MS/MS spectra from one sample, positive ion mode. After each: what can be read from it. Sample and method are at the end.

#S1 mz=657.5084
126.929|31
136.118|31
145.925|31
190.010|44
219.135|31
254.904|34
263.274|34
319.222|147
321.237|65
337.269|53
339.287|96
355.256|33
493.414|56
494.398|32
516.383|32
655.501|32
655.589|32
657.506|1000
Best ion formula, uncertain: C39H70NaO6+. This ion alone may not settle the call. RT = 709 s

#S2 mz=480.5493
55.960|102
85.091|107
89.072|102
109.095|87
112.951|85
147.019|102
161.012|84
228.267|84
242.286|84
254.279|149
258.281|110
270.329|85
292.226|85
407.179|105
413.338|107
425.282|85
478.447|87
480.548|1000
Best ion formula, uncertain: C33H70N+. A better scan would help confirm this. RT = 725 s

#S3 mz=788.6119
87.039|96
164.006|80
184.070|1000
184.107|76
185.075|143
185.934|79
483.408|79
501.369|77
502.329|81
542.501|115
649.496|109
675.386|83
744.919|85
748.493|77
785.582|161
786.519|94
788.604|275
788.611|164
Best ion formula, uncertain: C44H87NO8P+. RT = 730 s

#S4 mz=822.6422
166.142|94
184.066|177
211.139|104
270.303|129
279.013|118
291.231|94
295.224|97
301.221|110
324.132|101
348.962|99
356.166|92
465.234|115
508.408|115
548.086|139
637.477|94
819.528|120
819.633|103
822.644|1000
Ion formula C46H89NNaO9+; adduct and structure open. This ion alone may not settle the call. RT = 733 s

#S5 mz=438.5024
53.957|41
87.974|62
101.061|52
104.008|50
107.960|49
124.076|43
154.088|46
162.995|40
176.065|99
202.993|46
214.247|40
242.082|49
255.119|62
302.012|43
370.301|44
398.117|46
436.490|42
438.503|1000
Best ion formula, uncertain: C30H64N+. A better scan would help confirm this. RT = 747 s

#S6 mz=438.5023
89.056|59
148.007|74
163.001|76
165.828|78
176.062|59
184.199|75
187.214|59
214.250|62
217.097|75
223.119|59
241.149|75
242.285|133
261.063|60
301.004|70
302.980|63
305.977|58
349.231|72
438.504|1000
Best ion formula, uncertain: C30H64N+. RT = 748 s

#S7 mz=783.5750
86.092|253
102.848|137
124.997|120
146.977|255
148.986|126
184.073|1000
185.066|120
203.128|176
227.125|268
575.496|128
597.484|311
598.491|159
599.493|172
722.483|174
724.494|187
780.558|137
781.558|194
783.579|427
A weak lead: PC 36:4, C44H80NO8P, [M+H]+. What was isolated is the M+1 isotope of that ion. Estimated probability 0.64. RT = 766 s

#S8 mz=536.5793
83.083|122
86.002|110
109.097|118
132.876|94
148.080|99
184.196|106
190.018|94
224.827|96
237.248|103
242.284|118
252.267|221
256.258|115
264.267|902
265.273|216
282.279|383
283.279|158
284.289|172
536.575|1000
Tentative formulas, best first: C36H74NO+ 0.12. RT = 767 s

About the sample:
Species named by the depositors: Homo sapiens
Instrument: maXis
Preparation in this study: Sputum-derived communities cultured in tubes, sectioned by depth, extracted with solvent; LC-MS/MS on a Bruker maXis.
Material: sputum culture section
Treatment: untreated
Title: 3D WinCF Tubes
Tags: cystic fibrosis
